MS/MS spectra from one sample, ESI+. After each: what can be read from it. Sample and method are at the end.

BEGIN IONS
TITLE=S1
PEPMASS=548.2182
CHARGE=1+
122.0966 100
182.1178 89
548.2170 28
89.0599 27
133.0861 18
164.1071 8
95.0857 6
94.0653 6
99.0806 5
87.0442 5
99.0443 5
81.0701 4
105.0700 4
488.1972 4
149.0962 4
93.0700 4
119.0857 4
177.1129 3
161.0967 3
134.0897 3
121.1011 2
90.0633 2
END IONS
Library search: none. Ranked ion formulas (unconfirmed): C20H38NO16+, score 0.82. Under C20H38NO16+: fragments: 488.1972 C18H34NO14+, 182.1178 C10H16NO2+, 164.1071 C10H14NO+, 149.0962 C10H13O+, 133.0861 C6H13O3+, 122.0966 C8H12N+, 105.0700 C8H9+, 99.0806 C6H11O+, 99.0443 C5H7O2+, 95.0857 C7H11+, 94.0653 C6H8N+, 89.0599 C4H9O2+, 87.0442 C4H7O2+, 81.0701 C6H9+. Eluted at 7.7 min.

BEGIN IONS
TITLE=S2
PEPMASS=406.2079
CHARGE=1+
389.1817 100 C18H29O9+ (loss of NH3)
155.0704 90 C8H11O3+
173.0811 27 C8H13O4+
217.1072 17 C10H17O5+
115.0754 17 C6H11O2+
278.2201 15
111.0442 12 C6H7O2+
371.1856 10
89.0598 8 C4H9O2+
296.2306 8
83.0494 7 C5H7O+
345.1559 6 C16H25O8+ (loss of C2H7NO)
99.0442 6 C5H7O2+
343.1906 5
81.0701 5 C6H9+
133.0859 5 C6H13O3+
95.0855 5 C7H11+
325.1796 4
261.1329 4 C12H21O6+
353.1748 4
107.0857 4 C8H11+
121.1012 4 C9H13+
END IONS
Tentatively 1,4,7,14,17-pentaoxacyclotricosane-8,13,18,23-tetrone, O=C1CCCCC(=O)OCCOC(=O)CCCCC(=O)OCCOCCO1 (C18H28O9, [M+NH4]+). Confidence 0.59. Eluted at 7.7 min.
Candidates for C18H28O9 [M+NH4]+, with the chance of each: 1,4,7,14,17-pentaoxacyclotricosane-8,13,18,23-tetrone, O=C1CCCCC(=O)OCCOC(=O)CCCCC(=O)OCCOCCO1 (0.59) | other (0.41)

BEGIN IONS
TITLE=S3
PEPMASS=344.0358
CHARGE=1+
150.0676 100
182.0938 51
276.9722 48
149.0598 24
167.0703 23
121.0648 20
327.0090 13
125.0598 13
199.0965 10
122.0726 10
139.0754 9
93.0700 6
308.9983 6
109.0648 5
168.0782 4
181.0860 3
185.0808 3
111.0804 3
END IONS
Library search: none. Ranked ion formulas (unconfirmed): C14H15ClNO5S+, score 0.37. Mass differences fit NH3 to 327.0090. Small ions: 125.0598 C7H9O2+, 121.0648 C8H9O+, 93.0700 C7H9+. Eluted at 7.8 min.

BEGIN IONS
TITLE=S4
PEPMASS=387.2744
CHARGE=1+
277.2166 100 C18H29O2+
95.0856 82 C7H11+
121.1014 62 C9H13+
107.0857 59 C8H11+
93.0700 57 C7H9+
119.0858 49 C9H11+
149.0712 48
181.0984 47
81.0701 44 C6H9+
133.1012 44 C10H13+
149.0967 42 C10H13O+
105.0700 41 C8H9+
109.1013 39 C8H13+
95.0492 38 C6H7O+
145.1014 35 C11H13+
85.1013 34 C6H13+
369.2060 34
165.1273 33 C11H17O+
171.1172 31 C13H15+
123.0803 30 C8H11O+
131.0855 30 C10H11+
97.0648 30 C6H9O+
END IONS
Tentative composition C21H39O6+. This ion alone may not settle the call. Confidence 0.88. Eluted at 7.8 min.

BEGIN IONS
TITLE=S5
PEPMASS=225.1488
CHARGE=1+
149.0599 100
151.0755 85 C9H11O2+ (loss of C4H10O)
105.0336 41 C7H5O+
207.1381 25 C13H19O2+ (loss of H2O)
121.1013 17 C9H13+
107.0856 16 C8H11+
225.1490 13 precursor
149.0961 12 C10H13O+ (loss of C3H8O2)
123.0805 11 C8H11O+
161.1327 10 C12H17+ (loss of CH2O2 + H2O)
189.1275 9 C13H17O+ (loss of 2 H2O)
165.1275 8 C11H17O+ (loss of C2H4O2)
147.1169 8 C11H15+ (loss of C2H6O3)
119.0856 8 C9H11+
109.1012 8 C8H13+
179.1432 8 C12H19O+ (loss of CH2O2)
95.0492 7 C6H7O+
95.0856 7 C7H11+
81.0701 7 C6H9+
109.0649 6 C7H9O+
193.0860 6
105.0699 5 C8H9+
END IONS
Ion C13H21O3+, likely [M+H]+ of C13H20O3; structure open. Confidence 0.96. Eluted at 7.9 min.

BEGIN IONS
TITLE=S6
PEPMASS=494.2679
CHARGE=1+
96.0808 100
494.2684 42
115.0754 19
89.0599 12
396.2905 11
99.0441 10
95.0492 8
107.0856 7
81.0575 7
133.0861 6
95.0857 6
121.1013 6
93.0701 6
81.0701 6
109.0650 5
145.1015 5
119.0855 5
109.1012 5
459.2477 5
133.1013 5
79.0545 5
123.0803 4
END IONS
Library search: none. Ranked ion formulas (unconfirmed): C26H41NO6P+, score 0.21. Mass differences fit H3PO4 to 396.2905. Small ions: 145.1015 C11H13+, 133.0861 C6H13O3+, 121.1013 C9H13+, 119.0855 C9H11+, 115.0754 C6H11O2+, 109.1012 C8H13+, 109.0650 C7H9O+, 107.0856 C8H11+, 99.0441 C5H7O2+, 96.0808 C6H10N+, 95.0857 C7H11+, 95.0492 C6H7O+, 93.0701 C7H9+, 89.0599 C4H9O2+, 81.0701 C6H9+. Eluted at 7.9 min.

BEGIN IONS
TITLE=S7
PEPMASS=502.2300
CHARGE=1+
187.0967 100 C9H15O4+
149.0235 72 C8H5O3+
155.0704 29 C8H11O3+
89.0599 19 C4H9O2+
231.1228 15 C11H19O5+
111.0442 11 C6H7O2+
117.0911 10 C6H13O2+
143.0705 6 C7H11O3+
115.0755 5 C6H11O2+
161.0811 4 C7H13O4+
118.0944 4
129.0547 4
237.0755 4
175.1332 3
83.0494 3
192.1386 3
99.0806 3
217.1064 3
176.1367 2
193.0504 2
END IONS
Ion C23H36NO11+, likely [M+NH4]+ of C23H32O11; structure open. Confidence 0.88. Eluted at 7.9 min.

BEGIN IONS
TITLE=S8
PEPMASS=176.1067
176.1062 100 precursor
148.1119 10 C10H14N+ (loss of CO)
148.0753 6 C9H10NO+ (loss of C2H4)
120.0805 5 C8H10N+ (loss of C3H4O)
END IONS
Ion C11H14NO+, likely [M+H]+ of C11H13NO; structure open. Confidence 0.82. Eluted at 7.9 min.

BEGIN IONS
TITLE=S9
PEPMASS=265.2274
192.1384 100 C12H18NO+ (loss of C4H11N)
119.0493 27 C8H7O+
247.1331 12
109.1013 9 C8H13+
247.1697 7
159.1172 5
229.1225 5
219.1379 4
121.1012 4 C9H13+
109.0650 4 C7H9O+
119.0856 4 C9H11+
107.0856 4 C8H11+
173.1324 3
145.1015 3
205.1219 3
133.1006 3
187.1120 3
201.1278 3
93.0698 3
97.0648 3
137.0963 3
95.0856 3
END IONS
Tentative composition C16H29N2O+. The call may need more than this one scan. Confidence 0.59. Eluted at 7.9 min.

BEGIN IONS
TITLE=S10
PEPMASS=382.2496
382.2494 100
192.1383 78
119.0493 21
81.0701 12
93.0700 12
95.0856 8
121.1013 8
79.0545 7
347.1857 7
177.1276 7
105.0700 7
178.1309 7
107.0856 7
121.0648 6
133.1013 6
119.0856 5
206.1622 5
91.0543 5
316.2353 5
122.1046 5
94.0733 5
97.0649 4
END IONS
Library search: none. Ranked ion formulas (unconfirmed): C23H32N3O2+, score 0.29. Small ions: 133.1013 C10H13+, 121.1013 C9H13+, 121.0648 C8H9O+, 119.0856 C9H11+, 107.0856 C8H11+, 105.0700 C8H9+, 97.0649 C6H9O+, 95.0856 C7H11+, 93.0700 C7H9+, 91.0543 C7H7+, 81.0701 C6H9+, 79.0545 C6H7+. Eluted at 8.0 min.

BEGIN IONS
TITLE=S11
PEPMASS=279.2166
89.0599 100 C4H9O2+
85.1014 37 C6H13+
133.0860 26 C6H13O3+
261.1485 21
233.1539 19
159.0544 14
149.0236 14
133.1012 13 C10H13+
157.0498 12
215.1435 12
219.1382 11
159.1171 11
173.1324 11
195.1227 11 C8H19O5+ (loss of C6H12)
119.0856 11 C9H11+
95.0856 9 C7H11+
243.1378 9
107.0856 9 C8H11+
93.0700 8 C7H9+
145.1013 8 C11H13+
175.1118 8
135.0807 8 C9H11O+
END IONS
Tentative composition C14H31O5+. Confidence 0.56. Eluted at 8.0 min.

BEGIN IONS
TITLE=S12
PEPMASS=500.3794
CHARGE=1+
117.0911 100 C6H13O2+
175.1331 38 C9H19O3+
115.0755 19 C6H11O2+
233.1750 18 C12H25O4+
99.0805 6 C6H11O+
192.1384 5 C12H18NO+
483.3527 5 C24H51O9+ (loss of NH3)
101.0962 5 C6H13O+
97.0649 4 C6H9O+
291.2169 4
251.1853 3
309.2267 3
133.1012 2
99.0442 2
END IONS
[M+NH4]+ of C24H50O9, probably PPG (8), CC(O)COC(C)COC(C)COC(C)COC(C)COC(C)COC(C)COC(C)CO. Confidence 0.76. Eluted at 8.0 min.
Candidates for C24H50O9 [M+NH4]+, with the chance of each: PPG (8), CC(O)COC(C)COC(C)COC(C)COC(C)COC(C)COC(C)COC(C)CO (0.76) | OCCCOCCCOCCCOCCCOCCCOCCCOCCCOCCCO (0.05) | CC(O)COC(C)COC(C)COC(C)COCC(C)OCC(C)OCC(C)OCC(C)O (0.04) | other (0.15)

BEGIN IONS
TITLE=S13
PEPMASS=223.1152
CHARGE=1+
163.0577 100 C10H11S+ (loss of C3H8O)
223.1151 75 precursor
177.0734 69 C11H13S+ (loss of C2H6O)
172.1248 42 C13H16+•
109.1013 33 C8H13+
149.0235 29
205.1046 18 C13H17S+ (loss of H2O)
151.0578 14 C9H11S+ (loss of C4H8O)
149.0599 14
176.0656 13 C11H12S+•
107.0856 10 C8H11+
157.1014 9 C12H13+ (loss of CH6OS)
205.1226 8
163.1117 8 C11H15O+ (loss of C2H4S)
177.1273 8 C12H17O+ (loss of CH2S)
121.1013 7 C9H13+
162.0500 7
105.0336 7 C7H5O+
167.0706 6
119.0857 5 C9H11+
145.1013 5 C11H13+ (loss of C2H6OS)
159.1170 5 C12H15+ (loss of CH4OS)
END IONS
Ion C13H19OS+, likely [M+H]+ of C13H18OS; structure open. Confidence 0.80. Eluted at 8.0 min.

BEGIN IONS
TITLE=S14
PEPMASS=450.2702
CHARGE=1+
227.1280 100 C12H19O4+
415.2336 61 C21H35O8+ (loss of H2O + NH3)
245.1386 45 C12H21O5+
125.0963 41 C8H13O+
189.1123 39 C9H17O4+
97.1013 27 C7H13+
397.2240 21 C21H33O7+ (loss of 2 H2O + NH3)
171.1020 16 C9H15O3+
107.0856 9 C8H11+
83.0858 6 C6H11+
135.0805 5 C9H11O+
433.2164 5
153.0912 5 C9H13O2+
155.0706 5 C8H11O3+
81.0702 3
93.0699 3
111.0443 3
79.0544 3
143.1069 3
215.1282 2
109.1013 2
99.0443 2
END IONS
Tentative composition C21H40NO9+. Eluted at 8.1 min.

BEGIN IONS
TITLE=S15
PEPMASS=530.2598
89.0599 100 C4H9O2+
133.0862 48 C6H13O3+
99.0442 32 C5H7O2+
87.0443 24 C4H7O2+
99.0806 21 C6H11O+
107.0857 19 C8H11+
453.1761 18 C22H29O10+ (loss of C3H11NO)
81.0702 18 C6H9+
119.0856 18 C9H11+
93.0700 18 C7H9+
221.1173 18 C13H17O3+
135.0808 17 C9H11O+
155.0703 15 C8H11O3+
121.1015 15 C9H13+
95.0492 15 C6H7O+
123.0805 14 C8H11O+
105.0701 14 C8H9+
109.0650 14 C7H9O+
95.0856 14 C7H11+
149.0963 13 C10H13O+
97.0649 13 C6H9O+
133.1014 13 C10H13+
END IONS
Ion C25H40NO11+, likely [M+NH4]+ of C25H36O11; structure open. Confidence 0.85. Eluted at 8.2 min.

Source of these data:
Source given for the study: environmental samples
Instrument: Q Exactive
Study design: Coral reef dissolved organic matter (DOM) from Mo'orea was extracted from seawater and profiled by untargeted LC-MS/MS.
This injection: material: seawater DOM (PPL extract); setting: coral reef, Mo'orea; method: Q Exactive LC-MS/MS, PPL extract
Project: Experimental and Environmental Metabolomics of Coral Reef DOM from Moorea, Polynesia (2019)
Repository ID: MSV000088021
